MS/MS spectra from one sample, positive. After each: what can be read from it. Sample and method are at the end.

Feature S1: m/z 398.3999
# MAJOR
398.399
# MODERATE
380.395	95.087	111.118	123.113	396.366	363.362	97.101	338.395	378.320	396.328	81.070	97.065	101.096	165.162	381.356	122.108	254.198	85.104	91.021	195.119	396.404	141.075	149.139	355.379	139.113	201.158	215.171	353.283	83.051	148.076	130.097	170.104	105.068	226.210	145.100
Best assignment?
Losses from the precursor: H2O + NH3 to 363.362. By mass alone: 170.104 C6H12N5O+, 139.113 C9H15O+, 130.097 C5H12N3O+, 101.096 C6H13O+, 97.101 C7H13+, 97.065 C6H9O+, 81.070 C6H9+. Formula: undetermined. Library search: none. It comes off at 8.7 min.

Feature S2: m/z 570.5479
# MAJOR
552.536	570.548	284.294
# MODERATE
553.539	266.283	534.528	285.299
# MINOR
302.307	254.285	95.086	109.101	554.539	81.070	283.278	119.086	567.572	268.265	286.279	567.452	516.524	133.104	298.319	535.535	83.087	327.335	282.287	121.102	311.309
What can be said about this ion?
Tentatively the lipid Cer 35:0;O3 (C35H71NO4, [M+H]+). It comes off at 8.8 min.
Peak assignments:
  81.070 C6H9+
  95.086 C7H11+
  109.101 C8H13+
  119.086 C9H11+
  121.102 C9H13+
  254.285 C17H36N+
  268.265 C17H34NO+
  284.294 C18H38NO+
  552.536 C35H70NO3+ (loss of H2O)
  570.548 C35H72NO4+ (precursor)

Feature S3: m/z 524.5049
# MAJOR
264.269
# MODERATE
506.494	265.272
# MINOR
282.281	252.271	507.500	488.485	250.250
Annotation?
Tentatively the lipid Cer 33:1;O2 (C33H65NO3, [M+H]+). It comes off at 8.7 min.
Peak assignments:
  264.269 C18H34N+
  488.485 C33H62NO+ (loss of 2 H2O)
  506.494 C33H64NO2+ (loss of H2O)

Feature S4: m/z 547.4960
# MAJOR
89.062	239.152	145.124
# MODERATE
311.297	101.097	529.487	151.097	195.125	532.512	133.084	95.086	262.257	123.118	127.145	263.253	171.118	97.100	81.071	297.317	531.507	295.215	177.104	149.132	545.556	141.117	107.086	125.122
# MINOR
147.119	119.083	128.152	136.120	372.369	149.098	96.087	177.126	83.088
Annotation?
Losses from the precursor: H2O to 529.487. By mass alone: 151.097 C6H15O4+, 149.132 C11H17+. Formula: undetermined. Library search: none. It comes off at 8.8 min.

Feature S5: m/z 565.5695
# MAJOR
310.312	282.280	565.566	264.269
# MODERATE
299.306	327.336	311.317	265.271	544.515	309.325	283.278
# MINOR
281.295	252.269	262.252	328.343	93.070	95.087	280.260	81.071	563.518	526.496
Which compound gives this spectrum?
Tentatively N-[2-(hexadecanoylamino)ethyl]octadecanamide, CCCCCCCCCCCCCCCCCC(=O)NCCNC(=O)CCCCCCCCCCCCCCC or a related isomer (C36H72N2O2, [M+H]+). It comes off at 8.7 min.
Peak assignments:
  81.071 C6H9+
  93.070 C7H9+
  252.269 C17H34N+
  262.252 C18H32N+
  264.269 C18H34N+
  281.295 C18H37N2+
  282.280 C18H36NO+
  299.306 C18H39N2O+
  310.312 C20H40NO+
  327.336 C20H43N2O+
  565.566 C36H73N2O2+ (precursor)
Structure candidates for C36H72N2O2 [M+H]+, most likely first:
  N-[2-(hexadecanoylamino)ethyl]octadecanamide, CCCCCCCCCCCCCCCCCC(=O)NCCNC(=O)CCCCCCCCCCCCCCC, p=70%
  other, p=30%

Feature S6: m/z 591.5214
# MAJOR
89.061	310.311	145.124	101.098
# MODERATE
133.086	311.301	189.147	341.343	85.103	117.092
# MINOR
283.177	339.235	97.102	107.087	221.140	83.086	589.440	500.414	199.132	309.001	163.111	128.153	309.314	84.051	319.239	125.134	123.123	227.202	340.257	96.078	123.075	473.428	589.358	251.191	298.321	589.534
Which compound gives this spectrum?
By mass alone: 133.086 C6H13O3+, 83.086 C6H11+. Formula: undetermined. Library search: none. It comes off at 8.6 min.

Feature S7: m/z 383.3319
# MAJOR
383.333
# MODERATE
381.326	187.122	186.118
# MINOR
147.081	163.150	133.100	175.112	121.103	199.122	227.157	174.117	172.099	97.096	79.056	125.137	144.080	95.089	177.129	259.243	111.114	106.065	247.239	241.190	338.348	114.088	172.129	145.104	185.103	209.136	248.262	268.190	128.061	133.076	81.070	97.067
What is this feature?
By mass alone: 133.076 C8H9N2+, 106.065 C7H8N+, 81.070 C6H9+. Formula: undetermined. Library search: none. It comes off at 8.6 min.

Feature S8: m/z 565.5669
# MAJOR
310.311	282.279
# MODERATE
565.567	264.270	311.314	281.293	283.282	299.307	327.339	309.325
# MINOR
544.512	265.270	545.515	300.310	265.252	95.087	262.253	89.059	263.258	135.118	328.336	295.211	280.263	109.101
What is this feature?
Tentatively N-[2-(hexadecanoylamino)ethyl]octadecanamide, CCCCCCCCCCCCCCCCCC(=O)NCCNC(=O)CCCCCCCCCCCCCCC or a related isomer (C36H72N2O2, [M+H]+). It comes off at 8.7 min.
Peak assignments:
  109.101 C8H13+
  262.253 C18H32N+
  264.270 C18H34N+
  265.252 C18H33O+
  280.263 C18H34NO+
  282.279 C18H36NO+
  299.307 C18H39N2O+
  310.311 C20H40NO+
  327.339 C20H43N2O+
  565.567 C36H73N2O2+ (precursor)
Structure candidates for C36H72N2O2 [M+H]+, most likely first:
  N-[2-(hexadecanoylamino)ethyl]octadecanamide, CCCCCCCCCCCCCCCCCC(=O)NCCNC(=O)CCCCCCCCCCCCCCC, p=70%
  other, p=30%

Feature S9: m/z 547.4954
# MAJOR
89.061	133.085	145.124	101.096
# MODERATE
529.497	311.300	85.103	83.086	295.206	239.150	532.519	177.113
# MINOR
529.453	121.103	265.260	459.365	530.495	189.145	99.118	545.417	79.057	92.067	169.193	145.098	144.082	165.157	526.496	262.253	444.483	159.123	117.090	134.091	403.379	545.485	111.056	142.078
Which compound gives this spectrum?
By mass alone: 111.056 C5H7N2O+, 101.096 C6H13O+. Formula: undetermined. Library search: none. It comes off at 8.8 min.

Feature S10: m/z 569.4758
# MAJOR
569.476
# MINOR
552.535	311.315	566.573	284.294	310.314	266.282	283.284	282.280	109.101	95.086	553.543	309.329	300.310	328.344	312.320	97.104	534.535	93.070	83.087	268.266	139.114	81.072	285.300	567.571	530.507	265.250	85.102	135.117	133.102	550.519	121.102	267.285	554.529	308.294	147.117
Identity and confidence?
By mass alone: 147.117 C11H15+, 135.117 C10H15+, 133.102 C10H13+, 121.102 C9H13+, 109.101 C8H13+, 95.086 C7H11+, 93.070 C7H9+, 85.102 C6H13+. Formula: undetermined. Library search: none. It comes off at 8.8 min.

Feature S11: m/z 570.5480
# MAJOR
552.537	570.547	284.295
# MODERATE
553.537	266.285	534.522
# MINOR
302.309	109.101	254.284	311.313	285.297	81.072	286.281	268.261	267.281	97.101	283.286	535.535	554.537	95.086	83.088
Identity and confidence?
Tentatively the lipid Cer 35:0;O3 (C35H71NO4, [M+H]+). A better scan would help confirm this. It comes off at 8.8 min.
Peak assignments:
  95.086 C7H11+
  97.101 C7H13+
  109.101 C8H13+
  254.284 C17H36N+
  266.285 C18H36N+
  284.295 C18H38NO+
  552.537 C35H70NO3+ (loss of H2O)
  570.547 C35H72NO4+ (precursor)

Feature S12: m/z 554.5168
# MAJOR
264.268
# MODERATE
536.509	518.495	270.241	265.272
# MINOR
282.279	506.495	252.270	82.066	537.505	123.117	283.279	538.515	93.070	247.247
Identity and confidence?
Ion C34H68NO4+, likely [M+H]+ of C34H67NO4; structure open. A better scan would help confirm this. It comes off at 8.8 min.
Peak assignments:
  93.070 C7H9+
  123.117 C9H15+
  252.270 C17H34N+
  264.268 C18H34N+
  282.279 C18H36NO+
  506.495 C33H64NO2+ (loss of CH4O2)
  518.495 C34H64NO2+ (loss of 2 H2O)

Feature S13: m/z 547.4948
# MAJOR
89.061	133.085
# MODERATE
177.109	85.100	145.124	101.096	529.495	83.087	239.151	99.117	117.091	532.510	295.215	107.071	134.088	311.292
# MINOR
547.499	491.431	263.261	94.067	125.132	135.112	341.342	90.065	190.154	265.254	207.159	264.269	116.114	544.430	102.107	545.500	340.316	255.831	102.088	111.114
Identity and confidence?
Losses from the precursor: C4H8 to 491.431. By mass alone: 135.112 C5H15N2O2+, 117.091 C6H13O2+, 101.096 C6H13O+, 99.117 C7H15+. Formula: undetermined. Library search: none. It comes off at 8.7 min.

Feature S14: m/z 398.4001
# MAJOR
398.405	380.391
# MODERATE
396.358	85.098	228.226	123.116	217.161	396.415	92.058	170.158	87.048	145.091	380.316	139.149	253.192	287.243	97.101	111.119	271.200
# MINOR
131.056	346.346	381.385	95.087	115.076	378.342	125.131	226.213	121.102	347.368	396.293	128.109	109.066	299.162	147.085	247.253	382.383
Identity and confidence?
Losses from the precursor: H2O to 380.391. By mass alone: 139.149 C10H19+, 121.102 C9H13+, 115.076 C6H11O2+, 97.101 C7H13+. Formula: undetermined. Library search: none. It comes off at 8.7 min.

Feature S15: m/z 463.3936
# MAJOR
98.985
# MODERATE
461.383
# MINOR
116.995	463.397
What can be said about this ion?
Ion formula probably C26H56O4P+. It comes off at 8.7 min.
Peak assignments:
  98.985 H4O4P+
  463.397 C26H56O4P+ (precursor)

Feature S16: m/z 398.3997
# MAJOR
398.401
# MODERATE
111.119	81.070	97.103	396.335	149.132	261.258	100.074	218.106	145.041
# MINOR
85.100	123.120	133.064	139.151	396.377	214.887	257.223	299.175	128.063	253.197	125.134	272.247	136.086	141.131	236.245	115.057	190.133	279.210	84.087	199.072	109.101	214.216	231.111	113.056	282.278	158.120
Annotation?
Ion formula probably C25H52NO2+. It comes off at 8.7 min.

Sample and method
Organism: Homo sapiens
Mass spectrometer: maXis
Extract: 90% ethanol
Material: feces (swab extract)
Method: RP C18 LC-MS/MS positive, maXis qTOF
Dataset: AMG 500 antibiotics 09222016
